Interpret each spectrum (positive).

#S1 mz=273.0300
strong (>30%): 144.044 [C9H6NO+ from *C(=O)c1c[nH]c2ccccc12]
medium (5-30%): 86.096 111.985 [C4H2NOS+ (loss of C9H7NO2)] 116.049 [C8H6N+ from *c1c[nH]c2ccccc12] 128.106 129.995 [C4H4NO2S+ from *c1nc(C(=O)O)cs1] 145.047 145.132 271.238 273.032 [precursor]
weak (<5%): 255.022
ID: Likely Indolokine A5, O=C(O)c1csc(C(=O)c2c[nH]c3ccccc23)n1 (C13H8N2O3S, [M+H]+). Likely class: Indoles and derivatives. RT 7.6 min.
Ranked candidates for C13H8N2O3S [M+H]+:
Indolokine A5, O=C(O)c1csc(C(=O)c2c[nH]c3ccccc23)n1: 0.72
1H-indole-3-carbonyl 1,3-thiazole-4-carboxylate, O=C(OC(=O)c1c[nH]c2ccccc12)c1cscn1: 0.03
other: 0.25

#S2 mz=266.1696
strong (>30%): 266.172 [precursor]
medium (5-30%): 103.053 [C8H7+ (loss of C5H18NNaO3)] 121.065 [C8H9O+ (loss of C5H16NNaO2)] 131.049 151.096 183.087 195.110
weak (<5%): 83.060
ID: Likely formula C13H25NO3 ([M+Na]+, ion C13H25NNaO3+). This ion alone may not settle the call. RT 7.6 min.

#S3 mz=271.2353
strong (>30%): 86.096 [C5H12N+ (loss of C10H19NO2)] 128.107 [C7H14NO+ (loss of C8H17NO)] 144.044 145.133 [C7H17N2O+ (loss of C8H14O)] 271.238 [precursor]
medium (5-30%): 100.076 [C5H10NO+ (loss of C10H21NO)] 111.984 127.111 [C8H15O+ (loss of C7H16N2O)] 129.996 143.060 146.135 212.202 238.098
ID: Likely formula C15H30N2O2 ([M+H]+, ion C15H31N2O2+). RT 7.6 min.
Ranked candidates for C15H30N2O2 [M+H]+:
CCCCCCCC(=O)NCCCCCNC(C)=O (in silico): 0.20
other: 0.80

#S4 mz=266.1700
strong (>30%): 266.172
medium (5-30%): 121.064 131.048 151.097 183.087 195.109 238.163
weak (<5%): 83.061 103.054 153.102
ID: Composition C13H25NNaO3+; not identified further. This ion alone may not settle the call. RT 7.6 min.

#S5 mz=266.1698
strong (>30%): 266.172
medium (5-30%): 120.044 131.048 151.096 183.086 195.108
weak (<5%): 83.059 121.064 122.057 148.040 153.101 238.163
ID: Composition C13H25NNaO3+; not identified further. This ion alone may not settle the call. RT 7.6 min.

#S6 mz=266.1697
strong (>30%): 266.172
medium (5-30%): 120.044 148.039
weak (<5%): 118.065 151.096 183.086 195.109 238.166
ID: Composition C13H25NNaO3+; not identified further. This ion alone may not settle the call. RT 7.7 min.

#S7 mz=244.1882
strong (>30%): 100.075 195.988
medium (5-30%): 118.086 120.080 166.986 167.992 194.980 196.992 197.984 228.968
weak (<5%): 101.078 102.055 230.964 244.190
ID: Likely formula C13H25NO3 ([M+H]+, ion C13H26NO3+). RT 7.8 min.

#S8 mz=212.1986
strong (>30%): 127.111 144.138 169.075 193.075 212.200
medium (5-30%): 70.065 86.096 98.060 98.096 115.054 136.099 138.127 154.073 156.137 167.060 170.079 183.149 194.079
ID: Tentative composition C13H26NO+. RT 7.8 min.

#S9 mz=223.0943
strong (>30%): 149.023 [C8H5O3+ (loss of C4H10O)]
medium (5-30%): 121.028 [C7H5O2+ (loss of C5H10O2)] 135.091 150.026 150.115 151.122 221.164
ID: Tentatively Diethyl phthalate, CCOC(=O)c1ccccc1C(=O)OCC (C12H14O4, [M+H]+). Likely class: Benzene and substituted derivatives. RT 7.8 min.
Ranked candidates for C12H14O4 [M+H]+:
Diethyl phthalate, CCOC(=O)c1ccccc1C(=O)OCC: 0.52
Monobutyl phthalate, CCCCOC(=O)c1ccccc1C(=O)O: 0.09
other: 0.39

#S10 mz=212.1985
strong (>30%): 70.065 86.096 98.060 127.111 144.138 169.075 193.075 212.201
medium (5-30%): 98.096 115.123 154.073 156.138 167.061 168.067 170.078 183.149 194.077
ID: Tentative composition C13H26NO+. RT 7.8 min.

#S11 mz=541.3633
strong (>30%): 282.178 [C12H25N3NaO3+]
medium (5-30%): 95.033 108.041 [C4H7NNaO+] 122.057 [C5H9NNaO+] 151.096 [C6H15O4+] 165.112 183.086 [C6H15O6+] 195.110 [C8H16N2NaO2+] 197.102 209.126 [C9H18N2NaO2+] 252.180 283.181
weak (<5%): 70.065 166.086 281.171
ID: Tentative composition C24H50N6NaO6+. RT 7.9 min.

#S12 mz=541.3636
strong (>30%): 282.179
medium (5-30%): 95.033 108.041 [C4H7NNaO+] 122.057 [C5H9NNaO+] 151.096 [C6H15O4+] 165.112 183.087 195.110 [C8H16N2NaO2+] 197.103 [C8H13N4O2+] 209.126 [C9H18N2NaO2+] 252.181 283.183
weak (<5%): 70.065
ID: Tentative composition C24H50N6NaO6+. RT 7.9 min.

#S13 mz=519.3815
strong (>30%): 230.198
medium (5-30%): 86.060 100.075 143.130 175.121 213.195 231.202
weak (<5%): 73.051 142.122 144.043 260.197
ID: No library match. No formula scored well. By mass alone: 100.075 C5H10NO+, 86.060 C4H8NO+. RT 8.0 min.

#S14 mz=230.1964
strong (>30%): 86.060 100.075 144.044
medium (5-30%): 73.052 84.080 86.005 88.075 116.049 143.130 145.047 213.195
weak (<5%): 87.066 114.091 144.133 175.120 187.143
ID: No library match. No formula scored well. RT 8.0 min.

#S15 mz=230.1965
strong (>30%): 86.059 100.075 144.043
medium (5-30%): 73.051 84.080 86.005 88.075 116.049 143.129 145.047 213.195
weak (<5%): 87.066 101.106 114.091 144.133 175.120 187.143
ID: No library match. No formula scored well. RT 8.0 min.

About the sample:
Sample origin: Burkholderia
Acquired on: impact
Strain: Burkholderia cenocepacia K56-2
Extract: ethyl acetate
Time: 48 h
Medium: LB
Genotype: wild type
Project: Burkholderia trimethoprim LB
Repository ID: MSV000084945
